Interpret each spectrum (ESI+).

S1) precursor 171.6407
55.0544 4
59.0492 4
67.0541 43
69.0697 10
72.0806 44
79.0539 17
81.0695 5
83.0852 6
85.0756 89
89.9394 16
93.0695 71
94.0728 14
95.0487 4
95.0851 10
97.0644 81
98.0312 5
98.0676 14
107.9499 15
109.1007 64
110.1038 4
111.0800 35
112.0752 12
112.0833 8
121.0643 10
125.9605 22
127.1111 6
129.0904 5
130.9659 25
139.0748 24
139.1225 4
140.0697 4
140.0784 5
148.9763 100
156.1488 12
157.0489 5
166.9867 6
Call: Formula: undetermined. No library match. Retention 264 s.

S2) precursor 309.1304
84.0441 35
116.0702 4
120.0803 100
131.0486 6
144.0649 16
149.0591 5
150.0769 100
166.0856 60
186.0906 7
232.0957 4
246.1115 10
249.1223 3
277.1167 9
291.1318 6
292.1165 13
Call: Fragments with one fitting formula: 166.0856 C9H12NO2+, 150.0769 C6H8N5+, 144.0649 C6H10NO3+, 120.0803 C8H10N+, 84.0441 C4H6NO+. Commonly read as 120.0803 (phenylalanine immonium), 84.0441 (glutamate or glutamine fragment), though other structures fit. Formula: undetermined. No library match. Retention 268 s.

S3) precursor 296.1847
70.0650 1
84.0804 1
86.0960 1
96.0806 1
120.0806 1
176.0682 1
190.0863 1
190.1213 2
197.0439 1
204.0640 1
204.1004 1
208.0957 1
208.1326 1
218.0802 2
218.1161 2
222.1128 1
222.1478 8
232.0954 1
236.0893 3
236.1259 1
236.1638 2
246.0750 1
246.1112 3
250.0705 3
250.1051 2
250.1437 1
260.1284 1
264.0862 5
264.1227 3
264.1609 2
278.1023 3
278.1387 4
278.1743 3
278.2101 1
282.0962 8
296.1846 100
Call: Precursor loses H2O to 278.1743, C2H6O to 250.1437, C2H4O2 to 236.1638. Composition C16H26NO4+; not identified further. A better scan would help confirm this. Retention 270 s.

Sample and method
Source given for the study: environmental samples
Preparation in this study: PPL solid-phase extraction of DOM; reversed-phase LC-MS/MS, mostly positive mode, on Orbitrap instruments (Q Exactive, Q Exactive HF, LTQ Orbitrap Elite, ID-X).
Material: algae extract 45% in marine DOM
Extract: PPL solid-phase extraction
Method: laboratory 16
Title: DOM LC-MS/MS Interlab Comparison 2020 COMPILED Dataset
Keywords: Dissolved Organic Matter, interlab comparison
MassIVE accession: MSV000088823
